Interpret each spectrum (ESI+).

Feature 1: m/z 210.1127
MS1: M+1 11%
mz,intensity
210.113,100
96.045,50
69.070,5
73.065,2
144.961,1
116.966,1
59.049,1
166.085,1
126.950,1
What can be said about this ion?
Best ion formula, uncertain: C11H16NO3+. Estimated probability 0.58. tR 5.2 min. Energy setting: 30.
Assigned peaks: 210.113 = C11H16NO3+ precursor | 96.045 = C5H6NO+ (C6H10O2 lost) | 73.065 = C4H9O+ (C7H7NO2 lost) | 69.070 = C5H9+ (C6H7NO3 lost)
Ranked candidates for C11H15NO3 [M+H]+: 0.11 6-(4-oxo-1-pyridinyl)hexanoic acid, O=C(O)CCCCCn1ccc(=O)cc1 | 0.05 6-pyridin-3-yloxyhexanoic acid, O=C(O)CCCCCOc1cccnc1 | 0.84 other

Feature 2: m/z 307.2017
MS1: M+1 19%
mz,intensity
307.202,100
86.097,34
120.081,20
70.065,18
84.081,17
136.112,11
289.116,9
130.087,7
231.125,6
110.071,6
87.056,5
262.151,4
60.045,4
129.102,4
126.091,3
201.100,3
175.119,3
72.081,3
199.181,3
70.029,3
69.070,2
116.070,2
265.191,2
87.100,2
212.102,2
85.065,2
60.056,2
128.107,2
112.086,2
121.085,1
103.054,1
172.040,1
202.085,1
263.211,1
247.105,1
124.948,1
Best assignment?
Likely formula C17H26N2O3 ([M+H]+, ion C17H27N2O3+). Estimated probability 0.71. tR 5.3 min. Energy setting: 30.
Assigned peaks: 307.202 = C17H27N2O3+ precursor | 265.191 = C15H25N2O2+ (C2H2O lost) | 231.125 = C14H17NO2+• | 199.181 = C11H23N2O+ (C6H4O2 lost) | 136.112 = C9H14N+ (C8H13NO3 lost) | 130.087 = C6H12NO2+ (C11H15NO lost) | 129.102 = C6H13N2O+ (C11H14O2 lost) | 128.107 = C7H14NO+ (C10H13NO2 lost) | 126.091 = C7H12NO+ (C10H15NO2 lost) | 120.081 = C8H10N+ (C9H17NO3 lost) | 116.070 = C5H10NO2+ (C12H17NO lost) | 103.054 = C8H7+ | 87.056 = C3H7N2O+ | 86.097 = C5H12N+ | 85.065 = C5H9O+ | 84.081 = C5H10N+ | 72.081 = C4H10N+ | 70.065 = C4H8N+ | 70.029 = C3H4NO+ | 69.070 = C5H9+ | 60.045 = C2H6NO+
Ranked candidates for C17H26N2O3 [M+H]+: 0.09 CC(=O)NC(CCCCNCCCc1ccccc1)C(=O)O (in silico) | 0.04 2-amino-6-[4-(4-methylphenyl)butanoylamino]hexanoic acid, Cc1ccc(CCCC(=O)NCCCCC(N)C(=O)O)cc1 | 0.87 other

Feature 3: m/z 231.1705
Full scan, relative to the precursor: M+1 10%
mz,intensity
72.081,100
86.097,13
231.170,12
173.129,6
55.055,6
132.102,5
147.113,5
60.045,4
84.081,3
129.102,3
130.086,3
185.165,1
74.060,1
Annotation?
Likely formula C11H22N2O3 ([M+H]+, ion C11H23N2O3+). Estimated probability 1.00. tR 5.3 min. Energy setting: 30.
Assigned peaks: 231.170 = C11H23N2O3+ precursor | 173.129 = C8H17N2O2+ (C3H6O lost) | 147.113 = C6H15N2O2+ (C5H8O lost) | 132.102 = C6H14NO2+ (C5H9NO lost) | 86.097 = C5H12N+ (C6H11NO3 lost) | 72.081 = C4H10N+ (C7H13NO3 lost) | 60.045 = C2H6NO+ (C9H17NO2 lost) | 55.055 = C4H7+ (C7H16N2O3 lost)
Ranked candidates for C11H22N2O3 [M+H]+: 0.07 Valylleucine, CC(C)CC(NC(=O)C(N)C(C)C)C(=O)O | 0.04 ValylIsoleucine, CCC(C)C(NC(=O)C(N)C(C)C)C(=O)O | 0.89 other

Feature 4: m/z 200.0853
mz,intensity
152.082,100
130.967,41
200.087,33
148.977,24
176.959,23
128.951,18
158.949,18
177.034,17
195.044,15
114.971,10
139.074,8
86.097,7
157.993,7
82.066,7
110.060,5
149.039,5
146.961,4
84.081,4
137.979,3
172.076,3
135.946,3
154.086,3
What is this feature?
Probably not a sample metabolite as such: iron adduct ion, FeC9H20O+. Estimated probability 0.68. The spectrum may be mixed. tR 5.3 min. Energy setting: 30.

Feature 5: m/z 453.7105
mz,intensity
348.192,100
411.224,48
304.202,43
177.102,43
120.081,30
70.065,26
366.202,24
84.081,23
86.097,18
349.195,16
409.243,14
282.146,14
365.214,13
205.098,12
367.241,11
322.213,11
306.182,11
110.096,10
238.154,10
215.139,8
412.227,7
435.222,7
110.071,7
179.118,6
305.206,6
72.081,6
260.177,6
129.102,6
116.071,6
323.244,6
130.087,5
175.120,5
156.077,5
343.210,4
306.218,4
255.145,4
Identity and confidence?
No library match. No formula scored well. Low-mass fragments fit 130.087 C6H12NO2+, 129.102 C6H13N2O+, 120.081 C8H10N+, 116.071 C5H10NO2+, 110.096 C7H12N+, 110.071 C5H8N3+, 86.097 C5H12N+, 84.081 C5H10N+, 72.081 C4H10N+, 70.065 C4H8N+. The spectrum may be mixed. tR 5.3 min. Energy setting: 30.

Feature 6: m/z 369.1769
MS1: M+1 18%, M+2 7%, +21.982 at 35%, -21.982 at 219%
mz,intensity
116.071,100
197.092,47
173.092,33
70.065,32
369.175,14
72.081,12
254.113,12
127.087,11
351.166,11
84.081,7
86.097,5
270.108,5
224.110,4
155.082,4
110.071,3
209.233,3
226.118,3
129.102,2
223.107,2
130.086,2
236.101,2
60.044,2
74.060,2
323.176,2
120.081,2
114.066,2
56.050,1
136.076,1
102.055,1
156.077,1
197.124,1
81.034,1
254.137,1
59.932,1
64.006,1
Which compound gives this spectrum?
Likely formula C16H24N4O6 ([M+H]+, ion C16H25N4O6+). Estimated probability 0.84. tR 5.2 min. Energy setting: 30.
Assigned peaks: 369.175 = C16H25N4O6+ precursor | 351.166 = C16H23N4O5+ (H2O lost) | 270.108 = C11H16N3O5+ (C5H9NO lost) | 254.113 = C11H16N3O4+ (C5H9NO2 lost) | 197.092 = C9H13N2O3+ (C7H12N2O3 lost) | 173.092 = C7H13N2O3+ (C9H12N2O3 lost) | 127.087 = C6H11N2O+ | 116.071 = C5H10NO2+ | 86.097 = C5H12N+ | 84.081 = C5H10N+ | 72.081 = C4H10N+ | 70.065 = C4H8N+

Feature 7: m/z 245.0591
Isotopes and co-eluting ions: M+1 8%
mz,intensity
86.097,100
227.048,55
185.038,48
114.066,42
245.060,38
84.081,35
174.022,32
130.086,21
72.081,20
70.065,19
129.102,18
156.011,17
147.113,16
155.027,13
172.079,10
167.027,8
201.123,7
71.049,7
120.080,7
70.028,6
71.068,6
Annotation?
Likely formula C9H12N2O4S ([M+H]+, ion C9H13N2O4S+). Estimated probability 0.96. tR 5.3 min. Energy setting: 30.
Assigned peaks: 245.060 = C9H13N2O4S+ precursor | 227.048 = C9H11N2O3S+ (H2O lost) | 185.038 = C7H9N2O2S+ (C2H4O2 lost) | 174.022 = C6H8NO3S+ (C3H5NO lost) | 167.027 = C7H7N2OS+ (C2H6O3 lost) | 156.011 = C6H6NO2S+ (C3H7NO2 lost) | 155.027 = C6H7N2OS+ (C3H6O3 lost) | 130.086 = C6H12NO2+ (C3HNO2S lost) | 129.102 = C6H13N2O+ (C3O3S lost) | 120.080 = C8H10N+ (CH3NO4S lost) | 84.081 = C5H10N+ (C4H3NO4S lost) | 72.081 = C4H10N+ (C5H3NO4S lost) | 71.049 = C4H7O+ (C5H6N2O3S lost) | 70.065 = C4H8N+ (C5H5NO4S lost) | 70.028 = C3H4NO+ (C6H9NO3S lost)

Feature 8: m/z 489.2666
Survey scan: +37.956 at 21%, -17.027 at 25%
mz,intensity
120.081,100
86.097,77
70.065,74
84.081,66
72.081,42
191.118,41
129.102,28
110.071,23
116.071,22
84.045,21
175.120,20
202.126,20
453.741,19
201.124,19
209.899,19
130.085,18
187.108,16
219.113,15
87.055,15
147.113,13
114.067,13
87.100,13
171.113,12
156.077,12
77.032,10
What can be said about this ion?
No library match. No formula scored well. Low-mass fragments fit 171.113 C8H15N2O2+, 156.077 C6H10N3O2+, 147.113 C6H15N2O2+, 129.102 C6H13N2O+, 120.081 C8H10N+, 116.071 C5H10NO2+, 114.067 C4H8N3O+, 110.071 C5H8N3+, 87.055 C3H7N2O+, 86.097 C5H12N+, 84.081 C5H10N+, 84.045 C4H6NO+, 72.081 C4H10N+, 70.065 C4H8N+. tR 5.2 min. Energy setting: 30.

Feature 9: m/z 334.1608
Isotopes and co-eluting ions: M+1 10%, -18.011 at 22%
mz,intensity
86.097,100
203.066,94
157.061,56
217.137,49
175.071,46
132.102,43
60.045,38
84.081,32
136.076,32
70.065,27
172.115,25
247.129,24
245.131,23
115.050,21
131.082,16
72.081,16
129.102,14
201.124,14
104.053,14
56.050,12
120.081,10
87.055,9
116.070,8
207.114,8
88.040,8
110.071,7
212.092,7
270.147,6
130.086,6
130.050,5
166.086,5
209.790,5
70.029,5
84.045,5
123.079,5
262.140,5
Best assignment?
[M+H]+ of C13H23N3O7; a weak lead is Ser-Asp-Leu, CC(C)CC(NC(=O)C(CC(=O)O)NC(=O)C(N)CO)C(=O)O or something close to it. Estimated probability 0.51. tR 5.3 min. Energy setting: 30.
Assigned peaks: 262.140 = C10H20N3O5+ (C3H4O2 lost) | 247.129 = C10H19N2O5+ (C3H5NO2 lost) | 212.092 = C10H14NO4+ (C3H10N2O3 lost) | 207.114 = C11H15N2O2+ (C2H9NO5 lost) | 203.066 = C7H11N2O5+ (C6H13NO2 lost) | 201.124 = C9H17N2O3+ (C4H7NO4 lost) | 175.071 = C6H11N2O4+ (C7H13NO3 lost) | 166.086 = C9H12NO2+ (C4H12N2O5 lost) | 157.061 = C6H9N2O3+ (C7H15NO4 lost) | 136.076 = C8H10NO+ (C5H14N2O6 lost) | 132.102 = C6H14NO2+ | 131.082 = C5H11N2O2+ | 130.086 = C6H12NO2+ | 130.050 = C5H8NO3+ | 129.102 = C6H13N2O+ | 120.081 = C8H10N+ | 116.070 = C5H10NO2+ | 115.050 = C4H7N2O2+ | 110.071 = C5H8N3+ | 88.040 = C3H6NO2+ | 87.055 = C3H7N2O+ | 86.097 = C5H12N+ | 84.081 = C5H10N+ | 84.045 = C4H6NO+ | 72.081 = C4H10N+ | 70.065 = C4H8N+ | 70.029 = C3H4NO+ | 60.045 = C2H6NO+ | 56.050 = C3H6N+
Ranked candidates for C13H23N3O7 [M+H]+: 0.22 Ser-Asp-Leu, CC(C)CC(NC(=O)C(CC(=O)O)NC(=O)C(N)CO)C(=O)O | 0.08 Ser-Asp-Ile, CCC(C)C(NC(=O)C(CC(=O)O)NC(=O)C(N)CO)C(=O)O | 0.70 other

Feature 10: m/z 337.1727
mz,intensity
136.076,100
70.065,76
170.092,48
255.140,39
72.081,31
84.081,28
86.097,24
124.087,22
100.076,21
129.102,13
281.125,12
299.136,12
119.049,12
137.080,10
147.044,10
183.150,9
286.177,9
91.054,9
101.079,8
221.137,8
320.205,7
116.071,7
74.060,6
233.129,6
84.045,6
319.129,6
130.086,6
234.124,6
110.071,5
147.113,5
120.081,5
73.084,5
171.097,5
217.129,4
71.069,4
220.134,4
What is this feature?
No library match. No formula scored well. Low-mass fragments fit 170.092 C7H12N3O2+, 147.113 C6H15N2O2+, 136.076 C8H10NO+, 130.086 C6H12NO2+, 129.102 C6H13N2O+, 124.087 C6H10N3+, 120.081 C8H10N+, 116.071 C5H10NO2+, 110.071 C5H8N3+, 100.076 C5H10NO+, 91.054 C7H7+, 86.097 C5H12N+, 84.081 C5H10N+, 74.060 C3H8NO+, 72.081 C4H10N+, 70.065 C4H8N+. The spectrum may be mixed. tR 5.2 min. Energy setting: 30.

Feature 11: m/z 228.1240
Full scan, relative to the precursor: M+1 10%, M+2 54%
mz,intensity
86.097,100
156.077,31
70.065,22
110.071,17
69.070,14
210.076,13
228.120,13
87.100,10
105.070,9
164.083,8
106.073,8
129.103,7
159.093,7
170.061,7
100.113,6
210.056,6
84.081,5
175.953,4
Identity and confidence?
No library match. No formula scored well. Low-mass fragments fit 156.077 C6H10N3O2+, 110.071 C5H8N3+, 105.070 C8H9+, 100.113 C6H14N+, 86.097 C5H12N+, 84.081 C5H10N+, 70.065 C4H8N+, 69.070 C5H9+. tR 5.2 min. Energy setting: 30.

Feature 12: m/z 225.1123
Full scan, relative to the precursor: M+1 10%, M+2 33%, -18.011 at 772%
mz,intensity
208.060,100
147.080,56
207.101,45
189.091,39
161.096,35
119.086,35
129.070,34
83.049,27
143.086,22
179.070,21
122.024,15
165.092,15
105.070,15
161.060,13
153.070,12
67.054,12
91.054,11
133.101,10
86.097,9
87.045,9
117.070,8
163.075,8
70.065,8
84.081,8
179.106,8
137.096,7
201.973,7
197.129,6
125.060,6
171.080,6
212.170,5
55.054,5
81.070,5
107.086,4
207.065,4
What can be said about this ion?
Likely formula C12H16O4 ([M+H]+, ion C12H17O4+). Estimated probability 0.85. tR 5.2 min. Energy setting: 30.
Assigned peaks: 207.101 = C12H15O3+ (H2O lost) | 189.091 = C12H13O2+ (2 H2O lost) | 179.070 = C10H11O3+ (C2H6O lost) | 171.080 = C12H11O+ (3 H2O lost) | 165.092 = C10H13O2+ (C2H4O2 lost) | 163.075 = C10H11O2+ (C2H6O2 lost) | 161.096 = C11H13O+ (CH2O2 + H2O lost) | 161.060 = C10H9O2+ (C2H8O2 lost) | 153.070 = C12H9+ (H8O4 lost) | 147.080 = C10H11O+ (C2H6O3 lost) | 143.086 = C11H11+ (CH6O4 lost) | 137.096 = C9H13O+ (C3H4O3 lost) | 133.101 = C10H13+ (C2H4O4 lost) | 129.070 = C10H9+ (C2H8O4 lost) | 125.060 = C7H9O2+ (C5H8O2 lost) | 119.086 = C9H11+ (C3H6O4 lost) | 117.070 = C9H9+ (C3H8O4 lost) | 107.086 = C8H11+ (C4H6O4 lost) | 105.070 = C8H9+ (C4H8O4 lost) | 91.054 = C7H7+ (C5H10O4 lost) | 87.045 = C4H7O2+ (C8H10O2 lost) | 83.049 = C5H7O+ (C7H10O3 lost) | 81.070 = C6H9+ (C6H8O4 lost) | 67.054 = C5H7+ (C7H10O4 lost) | 55.054 = C4H7+ (C8H10O4 lost)

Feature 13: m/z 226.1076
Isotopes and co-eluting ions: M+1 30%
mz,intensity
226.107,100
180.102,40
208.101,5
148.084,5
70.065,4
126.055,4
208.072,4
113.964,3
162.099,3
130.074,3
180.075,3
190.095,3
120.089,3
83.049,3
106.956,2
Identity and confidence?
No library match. No formula scored well. Mass differences fit CH2O2 to 180.102. Low-mass fragments fit 126.055 C6H8NO2+, 83.049 C5H7O+, 70.065 C4H8N+. tR 5.2 min. Energy setting: 30.

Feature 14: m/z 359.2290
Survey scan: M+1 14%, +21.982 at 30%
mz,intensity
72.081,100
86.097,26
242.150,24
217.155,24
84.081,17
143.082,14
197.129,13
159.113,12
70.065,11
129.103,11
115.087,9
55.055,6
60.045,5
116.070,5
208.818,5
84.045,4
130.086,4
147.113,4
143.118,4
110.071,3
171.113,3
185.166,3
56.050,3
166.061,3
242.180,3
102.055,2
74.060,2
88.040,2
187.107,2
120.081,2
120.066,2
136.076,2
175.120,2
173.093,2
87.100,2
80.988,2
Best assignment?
Likely formula C16H30N4O5 ([M+H]+, ion C16H31N4O5+). Estimated probability 0.80. tR 5.3 min. Energy setting: 30.
Assigned peaks: 242.150 = C11H20N3O3+ (C5H11NO2 lost) | 217.155 = C10H21N2O3+ (C6H10N2O2 lost) | 197.129 = C10H17N2O2+ (C6H14N2O3 lost) | 159.113 = C7H15N2O2+ | 147.113 = C6H15N2O2+ | 143.082 = C6H11N2O2+ | 130.086 = C6H12NO2+ | 129.103 = C6H13N2O+ | 116.070 = C5H10NO2+ | 115.087 = C5H11N2O+ | 86.097 = C5H12N+ | 84.081 = C5H10N+ | 84.045 = C4H6NO+ | 72.081 = C4H10N+ | 70.065 = C4H8N+ | 60.045 = C2H6NO+ | 55.055 = C4H7+
Ranked candidates for C16H30N4O5 [M+H]+: 0.04 Ile-Val-Gln, CCC(C)C(N)C(=O)NC(C(=O)NC(CCC(N)=O)C(=O)O)C(C)C | 0.04 CC(NC(=O)C(C)NC(=O)C(N)C(C)C)C(=O)NC(C(=O)O)C(C)C (in silico) | 0.03 CC(N)C(=O)NC(C)C(=O)NC(C(=O)NC(C(=O)O)C(C)C)C(C)C (in silico) | 0.89 other

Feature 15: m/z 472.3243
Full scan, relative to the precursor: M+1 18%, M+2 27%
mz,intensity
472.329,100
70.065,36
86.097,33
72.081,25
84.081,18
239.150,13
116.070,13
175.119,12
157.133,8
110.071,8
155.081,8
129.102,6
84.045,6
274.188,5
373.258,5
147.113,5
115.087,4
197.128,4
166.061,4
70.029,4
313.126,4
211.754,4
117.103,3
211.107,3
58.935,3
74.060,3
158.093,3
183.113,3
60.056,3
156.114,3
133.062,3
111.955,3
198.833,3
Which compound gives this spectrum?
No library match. No formula scored well. Low-mass fragments fit 158.093 C6H12N3O2+, 157.133 C8H17N2O+, 156.114 C7H14N3O+, 155.081 C7H11N2O2+, 147.113 C6H15N2O2+, 129.102 C6H13N2O+, 117.103 C5H13N2O+, 116.070 C5H10NO2+, 115.087 C5H11N2O+, 110.071 C5H8N3+, 86.097 C5H12N+, 84.081 C5H10N+, 84.045 C4H6NO+, 74.060 C3H8NO+, 72.081 C4H10N+, 70.065 C4H8N+, 70.029 C3H4NO+. tR 5.3 min. Energy setting: 30.

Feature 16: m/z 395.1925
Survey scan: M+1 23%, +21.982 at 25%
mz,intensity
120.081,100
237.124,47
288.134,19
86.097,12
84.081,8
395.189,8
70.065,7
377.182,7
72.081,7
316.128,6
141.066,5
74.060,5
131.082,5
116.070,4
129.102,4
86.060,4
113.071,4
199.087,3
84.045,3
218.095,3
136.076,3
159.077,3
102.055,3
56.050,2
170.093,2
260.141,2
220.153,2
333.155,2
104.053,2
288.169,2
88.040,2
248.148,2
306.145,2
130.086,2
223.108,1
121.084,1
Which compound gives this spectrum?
Best ion formula, uncertain: C18H27N4O6+. This spectrum alone may not be enough to confirm it. Estimated probability 0.76. tR 5.3 min. Energy setting: 30.
Assigned peaks: 395.189 = C18H27N4O6+ precursor | 377.182 = C18H25N4O5+ (H2O lost) | 288.134 = C15H18N3O3+ (C3H9NO3 lost) | 237.124 = C12H17N2O3+ (C6H10N2O3 lost) | 141.066 = C6H9N2O2+ | 131.082 = C5H11N2O2+ | 120.081 = C8H10N+ | 86.097 = C5H12N+ | 84.081 = C5H10N+ | 74.060 = C3H8NO+ | 72.081 = C4H10N+ | 70.065 = C4H8N+
Ranked candidates for C18H26N4O6 [M+H]+: 0.47 CC(N)C(=O)NC(C)C(=O)NC(C)C(=O)NC(Cc1ccc(O)cc1)C(=O)O | 0.53 other

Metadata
Mass spectrometer: Thermo Q Exactive Orbitrap
Preparation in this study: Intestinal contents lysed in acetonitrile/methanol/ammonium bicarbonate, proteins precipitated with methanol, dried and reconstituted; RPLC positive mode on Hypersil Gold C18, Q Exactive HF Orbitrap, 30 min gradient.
Run type: pooled QC
Sample: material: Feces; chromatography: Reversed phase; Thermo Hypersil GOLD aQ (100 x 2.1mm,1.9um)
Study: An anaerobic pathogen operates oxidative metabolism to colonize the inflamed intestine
